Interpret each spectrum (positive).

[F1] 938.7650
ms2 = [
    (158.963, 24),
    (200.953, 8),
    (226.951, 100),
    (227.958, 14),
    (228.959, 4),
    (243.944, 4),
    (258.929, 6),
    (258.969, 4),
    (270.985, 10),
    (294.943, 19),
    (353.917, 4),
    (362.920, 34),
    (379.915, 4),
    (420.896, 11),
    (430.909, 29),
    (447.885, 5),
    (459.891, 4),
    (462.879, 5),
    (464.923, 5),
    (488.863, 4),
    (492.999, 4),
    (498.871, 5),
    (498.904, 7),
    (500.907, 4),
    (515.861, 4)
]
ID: Likely salt cluster ion: C10H17O27P2Na10K2+. This scan alone may not settle the call. RT 12.1 min.

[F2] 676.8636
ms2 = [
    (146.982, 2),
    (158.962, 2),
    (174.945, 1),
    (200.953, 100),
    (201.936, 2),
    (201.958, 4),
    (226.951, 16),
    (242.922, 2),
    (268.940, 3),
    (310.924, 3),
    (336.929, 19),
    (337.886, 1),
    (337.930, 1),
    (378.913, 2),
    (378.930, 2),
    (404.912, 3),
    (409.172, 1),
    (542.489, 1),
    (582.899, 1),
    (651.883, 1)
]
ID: Reads as inorganic or metal-containing ion. RT 12.3 min.

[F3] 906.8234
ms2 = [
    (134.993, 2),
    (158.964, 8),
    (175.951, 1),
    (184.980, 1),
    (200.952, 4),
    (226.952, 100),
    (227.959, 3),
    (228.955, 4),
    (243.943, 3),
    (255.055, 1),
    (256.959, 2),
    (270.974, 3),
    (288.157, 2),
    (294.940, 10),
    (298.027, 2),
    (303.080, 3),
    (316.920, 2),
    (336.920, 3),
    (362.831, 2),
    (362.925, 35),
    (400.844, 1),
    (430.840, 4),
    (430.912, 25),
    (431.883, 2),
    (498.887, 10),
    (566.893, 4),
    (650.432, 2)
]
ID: Likely salt cluster ion: C13H13O26Na14+. This scan alone may not settle the call. RT 12.1 min.

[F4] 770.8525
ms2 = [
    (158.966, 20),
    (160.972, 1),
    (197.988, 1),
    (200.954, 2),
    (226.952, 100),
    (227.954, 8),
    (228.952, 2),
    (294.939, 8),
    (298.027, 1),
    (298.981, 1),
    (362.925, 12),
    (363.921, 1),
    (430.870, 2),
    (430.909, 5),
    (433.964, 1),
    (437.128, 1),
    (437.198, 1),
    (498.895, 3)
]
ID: Likely salt cluster ion: C11H7O18F6Na10+. RT 12.0 min.

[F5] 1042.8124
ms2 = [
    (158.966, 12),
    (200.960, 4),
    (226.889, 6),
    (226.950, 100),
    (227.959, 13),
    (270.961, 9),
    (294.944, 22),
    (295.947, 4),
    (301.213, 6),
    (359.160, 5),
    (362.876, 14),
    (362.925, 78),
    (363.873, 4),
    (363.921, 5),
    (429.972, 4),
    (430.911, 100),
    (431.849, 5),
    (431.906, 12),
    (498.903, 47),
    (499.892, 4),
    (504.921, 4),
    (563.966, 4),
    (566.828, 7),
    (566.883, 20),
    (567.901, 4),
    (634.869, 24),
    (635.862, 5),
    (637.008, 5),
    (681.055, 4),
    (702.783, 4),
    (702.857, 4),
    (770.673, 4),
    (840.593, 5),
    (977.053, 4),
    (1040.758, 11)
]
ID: Likely salt cluster ion: C15H11O26F6Na14+. RT 11.6 min.

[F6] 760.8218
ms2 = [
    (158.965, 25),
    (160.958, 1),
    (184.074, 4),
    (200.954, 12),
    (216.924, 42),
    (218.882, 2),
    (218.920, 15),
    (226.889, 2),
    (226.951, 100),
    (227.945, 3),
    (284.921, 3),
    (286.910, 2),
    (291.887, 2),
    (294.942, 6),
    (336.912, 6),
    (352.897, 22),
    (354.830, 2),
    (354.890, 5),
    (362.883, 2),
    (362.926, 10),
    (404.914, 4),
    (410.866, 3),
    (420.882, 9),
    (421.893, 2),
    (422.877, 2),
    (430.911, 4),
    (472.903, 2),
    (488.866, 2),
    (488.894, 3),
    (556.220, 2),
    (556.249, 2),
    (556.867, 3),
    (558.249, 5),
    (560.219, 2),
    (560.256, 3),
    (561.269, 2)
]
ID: Likely salt cluster ion: C10H10O20ClNa12+. RT 12.2 min.

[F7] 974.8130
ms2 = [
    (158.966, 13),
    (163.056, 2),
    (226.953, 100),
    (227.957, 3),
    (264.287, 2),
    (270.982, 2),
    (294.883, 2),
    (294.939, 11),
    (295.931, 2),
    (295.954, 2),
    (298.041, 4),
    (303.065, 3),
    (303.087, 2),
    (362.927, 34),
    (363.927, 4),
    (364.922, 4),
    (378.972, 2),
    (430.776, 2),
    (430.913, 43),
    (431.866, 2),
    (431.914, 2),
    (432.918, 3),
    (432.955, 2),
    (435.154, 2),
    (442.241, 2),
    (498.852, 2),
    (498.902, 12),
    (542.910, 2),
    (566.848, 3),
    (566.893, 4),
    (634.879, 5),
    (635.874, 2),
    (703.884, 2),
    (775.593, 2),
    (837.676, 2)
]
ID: Likely salt cluster ion: C14H14O28Na15+. RT 11.6 min.

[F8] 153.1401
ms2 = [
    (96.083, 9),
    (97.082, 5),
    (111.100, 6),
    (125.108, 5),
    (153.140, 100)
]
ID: Tentative composition C9H17N2+. RT 11.7 min.

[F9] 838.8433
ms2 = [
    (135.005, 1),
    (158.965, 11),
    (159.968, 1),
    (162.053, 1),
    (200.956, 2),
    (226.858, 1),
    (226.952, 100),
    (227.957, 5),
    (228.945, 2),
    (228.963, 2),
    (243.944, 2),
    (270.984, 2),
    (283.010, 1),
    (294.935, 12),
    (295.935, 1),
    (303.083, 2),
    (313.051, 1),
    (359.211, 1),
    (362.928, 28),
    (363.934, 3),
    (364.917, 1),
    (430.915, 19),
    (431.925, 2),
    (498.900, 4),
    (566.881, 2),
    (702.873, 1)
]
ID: Likely salt cluster ion: C12H8O20F6Na11+. RT 11.8 min.

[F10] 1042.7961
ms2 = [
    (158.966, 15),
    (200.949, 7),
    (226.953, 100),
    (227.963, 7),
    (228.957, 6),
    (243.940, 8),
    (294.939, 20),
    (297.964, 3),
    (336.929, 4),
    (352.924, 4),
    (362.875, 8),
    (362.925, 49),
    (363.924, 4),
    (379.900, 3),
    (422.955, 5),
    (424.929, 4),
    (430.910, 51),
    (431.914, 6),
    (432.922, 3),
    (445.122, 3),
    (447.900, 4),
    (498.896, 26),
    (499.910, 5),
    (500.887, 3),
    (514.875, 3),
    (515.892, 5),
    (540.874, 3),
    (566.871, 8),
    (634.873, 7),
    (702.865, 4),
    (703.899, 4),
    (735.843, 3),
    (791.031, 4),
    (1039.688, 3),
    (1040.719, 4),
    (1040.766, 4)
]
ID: Likely salt cluster ion: C15H13O28F3Na15+. RT 12.1 min.

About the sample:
Source given for the study: animalia
MS platform: maXis
Preparation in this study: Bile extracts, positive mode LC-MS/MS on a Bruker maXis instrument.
Method: positive mode LC-MS/MS, maXis
Material: bile
Dataset: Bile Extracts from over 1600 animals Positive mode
